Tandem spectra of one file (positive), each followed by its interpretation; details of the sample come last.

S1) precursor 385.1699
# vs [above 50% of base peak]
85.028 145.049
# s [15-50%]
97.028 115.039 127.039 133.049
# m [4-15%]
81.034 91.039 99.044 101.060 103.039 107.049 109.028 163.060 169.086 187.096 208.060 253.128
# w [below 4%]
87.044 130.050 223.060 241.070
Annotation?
Likely formula C15H28O11 ([M+H]+, ion C15H29O11+). Confidence 0.73. tR 0.5 min.
Peaks: m/z 81.034 C5H5O+; m/z 85.028 C4H5O2+; m/z 91.039 C3H7O3+; m/z 97.028 C5H5O2+; m/z 99.044 C5H7O2+; m/z 101.060 C5H9O2+; m/z 103.039 C4H7O3+; m/z 107.049 C7H7O+; m/z 109.028 C6H5O2+; m/z 115.039 C5H7O3+; m/z 127.039 C6H7O3+; m/z 133.049 C5H9O4+; m/z 145.049 C6H9O4+; m/z 163.060 C6H11O5+; m/z 169.086 C9H13O3+; m/z 187.096 C9H15O4+; m/z 253.128 C10H21O7+

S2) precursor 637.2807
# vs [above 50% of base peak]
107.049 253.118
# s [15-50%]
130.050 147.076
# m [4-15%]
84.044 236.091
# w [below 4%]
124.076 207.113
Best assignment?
Fragments with one fitting formula: 147.076 C5H11N2O3+, 130.050 C5H8NO3+, 107.049 C7H7O+, 84.044 C4H6NO+. Tentative formulas, best first: C27H45N2O15+ 0.50. tR 0.5 min.

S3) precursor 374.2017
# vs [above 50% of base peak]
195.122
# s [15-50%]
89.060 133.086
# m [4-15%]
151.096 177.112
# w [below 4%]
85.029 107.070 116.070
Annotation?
[M+NH4]+ of C14H28O10; a weak lead is OCCOCCOCCOCCOC1OC(CO)C(O)C(O)C1O or something close to it. Likely class: Organooxygen compounds. Confidence 0.69. tR 0.6 min.
Peaks: m/z 89.060 C4H9O2+; m/z 133.086 C6H13O3+; m/z 151.096 C6H15O4+; m/z 177.112 C8H17O4+; m/z 195.122 C8H19O5+
Possible structures for C14H28O10 [M+NH4]+ (probability): OCCOCCOCCOCCOC1OC(CO)C(O)C(O)C1O (0.69); not listed (0.31)

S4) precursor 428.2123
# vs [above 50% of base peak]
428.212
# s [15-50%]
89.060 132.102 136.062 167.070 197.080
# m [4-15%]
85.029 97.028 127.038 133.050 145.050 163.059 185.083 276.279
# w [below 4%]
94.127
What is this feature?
Fragments with one fitting formula: 145.050 C6H9O4+, 136.062 C5H6N5+, 132.102 C6H14NO2+, 97.028 C5H5O2+, 89.060 C4H9O2+, 85.029 C4H5O2+. tR 0.6 min.

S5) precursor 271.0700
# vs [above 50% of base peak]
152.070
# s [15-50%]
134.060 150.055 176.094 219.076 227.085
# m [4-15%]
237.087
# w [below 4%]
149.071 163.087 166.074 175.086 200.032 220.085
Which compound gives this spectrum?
Fragments with one fitting formula: 152.070 C8H10NO2+. Tentative formulas, best first: C14H11N2O4+ 0.10. tR 0.6 min.

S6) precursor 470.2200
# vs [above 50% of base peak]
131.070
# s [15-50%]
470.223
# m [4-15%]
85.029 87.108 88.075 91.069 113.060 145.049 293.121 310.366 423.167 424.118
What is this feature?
Likely formula C19H32O12 ([M+NH4]+, ion C19H36NO12+). Confidence 0.71. tR 0.6 min.
Peaks: m/z 85.029 C4H5O2+; m/z 113.060 C6H9O2+; m/z 131.070 C6H11O3+; m/z 145.049 C6H9O4+; m/z 293.121 C12H21O8+; m/z 470.223 C19H36NO12+ (precursor)

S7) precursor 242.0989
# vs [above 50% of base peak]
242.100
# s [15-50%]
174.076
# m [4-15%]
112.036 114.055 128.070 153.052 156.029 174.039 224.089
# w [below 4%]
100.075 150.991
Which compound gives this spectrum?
Likely formula C9H17NO5 ([M+Na]+, ion C9H17NNaO5+). Confidence 0.82. tR 0.6 min.
Peaks: m/z 100.075 C5H10NO+; m/z 112.036 C3H7NNaO2+; m/z 114.055 C5H8NO2+; m/z 128.070 C6H10NO2+; m/z 153.052 C6H10NaO3+; m/z 174.076 C7H12NO4+; m/z 224.089 C9H15NNaO4+; m/z 242.100 C9H17NNaO5+ (precursor)
Possible structures for C9H17NO5 [M+Na]+ (probability): pantothenic acid, CC(C)(CO)C(O)C(=O)NCCC(=O)O (0.23); not listed (0.77)

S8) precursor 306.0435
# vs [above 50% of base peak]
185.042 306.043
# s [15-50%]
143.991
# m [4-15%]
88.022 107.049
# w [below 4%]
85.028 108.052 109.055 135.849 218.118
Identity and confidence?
[M+Na]+ of C9H17NO5S2, probably CN(C)C(=S)SC1OC(CO)C(O)C(O)C1O. Confidence 0.74. tR 0.6 min.
Peaks: m/z 85.028 C4H5O2+; m/z 88.022 C3H6NS+; m/z 107.049 C7H7O+; m/z 143.991 C3H7NNaS2+; m/z 306.043 C9H17NNaO5S2+ (precursor)
Possible structures for C9H17NO5S2 [M+Na]+ (probability): CN(C)C(=S)SC1OC(CO)C(O)C(O)C1O (0.74); not listed (0.26)

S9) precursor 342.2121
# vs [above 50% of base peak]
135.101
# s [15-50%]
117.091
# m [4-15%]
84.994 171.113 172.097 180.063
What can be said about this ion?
Tentative formulas, best first: C14H32NO8+ 0.54. If right, neutral C14H28O8, [M+NH4]+. If C14H32NO8+: fragment formulas: 172.097 C8H14NO3+, 135.101 C6H15O3+, 117.091 C6H13O2+. tR 0.6 min.

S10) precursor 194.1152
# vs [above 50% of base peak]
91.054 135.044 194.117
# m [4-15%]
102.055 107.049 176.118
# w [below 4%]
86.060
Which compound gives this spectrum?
Fragments with one fitting formula: 102.055 C4H8NO2+. tR 0.6 min.

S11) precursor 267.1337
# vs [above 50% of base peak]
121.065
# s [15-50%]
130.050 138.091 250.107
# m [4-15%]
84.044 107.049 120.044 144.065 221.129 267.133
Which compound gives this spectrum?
[M+H]+ of C13H18N2O4, probably gamma-glutamyltyramine, NC(CCC(=O)NCCc1ccc(O)cc1)C(=O)O. Confidence 0.71. tR 0.6 min.
Peaks: m/z 84.044 C4H6NO+; m/z 107.049 C7H7O+ hydroxybenzyl; m/z 120.044 C7H6NO+; m/z 121.065 C8H9O+ from *CCc1ccc(O)cc1; m/z 130.050 C5H8NO3+ from *C(=O)CCC(N)C(=O)O; m/z 138.091 C8H12NO+ from *NCCc1ccc(O)cc1; m/z 144.065 C6H10NO3+; m/z 221.129 C12H17N2O2+; m/z 250.107 C13H16NO4+; m/z 267.133 C13H19N2O4+ (precursor)
Possible structures for C13H18N2O4 [M+H]+ (probability): gamma-glutamyltyramine, NC(CCC(=O)NCCc1ccc(O)cc1)C(=O)O (0.71); NC(=O)CCC(NCCc1ccc(O)cc1)C(=O)O (0.03); not listed (0.26)

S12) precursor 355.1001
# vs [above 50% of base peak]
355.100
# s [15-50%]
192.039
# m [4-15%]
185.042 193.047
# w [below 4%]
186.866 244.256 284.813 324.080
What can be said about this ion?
[M+Na]+ of C14H20O9; a weak lead is Leonuriside A, COc1cc(O)cc(OC)c1OC1OC(CO)C(O)C(O)C1O or something close to it. Likely class: Organooxygen compounds. Confidence 0.52. tR 0.7 min.
Peaks: m/z 185.042 C6H10NaO5+; m/z 192.039 C8H9NaO4+•; m/z 193.047 C8H10NaO4+; m/z 324.080 C13H17NaO8+•; m/z 355.100 C14H20NaO9+ (precursor)
Possible structures for C14H20O9 [M+Na]+ (probability): Leonuriside A, COc1cc(O)cc(OC)c1OC1OC(CO)C(O)C(O)C1O (0.32); Koaburaside, COc1cc(OC2OC(CO)C(O)C(O)C2O)cc(OC)c1O (0.16); not listed (0.52)

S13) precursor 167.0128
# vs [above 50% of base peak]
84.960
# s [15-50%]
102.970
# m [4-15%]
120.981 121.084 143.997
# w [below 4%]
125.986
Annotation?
Likely inorganic or metal-containing ion. Confidence 0.80. tR 0.7 min.

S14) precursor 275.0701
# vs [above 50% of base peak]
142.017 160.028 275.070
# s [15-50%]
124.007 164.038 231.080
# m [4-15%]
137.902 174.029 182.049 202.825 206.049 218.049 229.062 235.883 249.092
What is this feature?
Reads as calcium adduct ion (CaC12H15N2O3+). Confidence 0.83. tR 1.1 min.

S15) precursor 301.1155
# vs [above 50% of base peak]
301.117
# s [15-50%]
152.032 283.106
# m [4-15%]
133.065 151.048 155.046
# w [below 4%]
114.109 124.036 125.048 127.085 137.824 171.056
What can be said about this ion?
Precursor loses H2O to 283.106. Tentative formulas, best first: C14H18N2NaO4+ 0.25. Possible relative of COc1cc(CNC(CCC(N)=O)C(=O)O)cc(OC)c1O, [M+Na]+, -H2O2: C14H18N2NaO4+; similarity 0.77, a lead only. tR 1.4 min.

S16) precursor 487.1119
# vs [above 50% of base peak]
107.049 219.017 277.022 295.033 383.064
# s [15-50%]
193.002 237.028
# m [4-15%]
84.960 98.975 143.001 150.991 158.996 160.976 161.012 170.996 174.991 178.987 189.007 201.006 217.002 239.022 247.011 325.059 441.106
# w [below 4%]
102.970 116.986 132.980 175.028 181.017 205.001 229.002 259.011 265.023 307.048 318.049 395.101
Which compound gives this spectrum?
Fragments with one fitting formula: 107.049 C7H7O+. Tentative formulas, best first: C18H23N4O10S+ 0.23. tR 1.5 min.

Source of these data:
Sample origin: Cucumis melo
Acquired on: Q Exactive
Study design: Melon roots were inoculated with Pseudomonas and Bacillus strains, including Bacillus velezensis FZB42 and mutants lacking lipopeptide or biofilm genes. Roots were sampled after 5 days in three root sections (start, middle, end) and compared with uninoculated controls.
Preparation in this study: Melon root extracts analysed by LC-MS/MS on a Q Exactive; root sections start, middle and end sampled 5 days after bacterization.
Material: root, middle section
Treatment: Bacillus velezensis FZB42
Genotype: FZB42 bmyA fen double mutant
Time: 5 days
Data set: bacterized roots
Keywords: Bacterized melon roots
MassIVE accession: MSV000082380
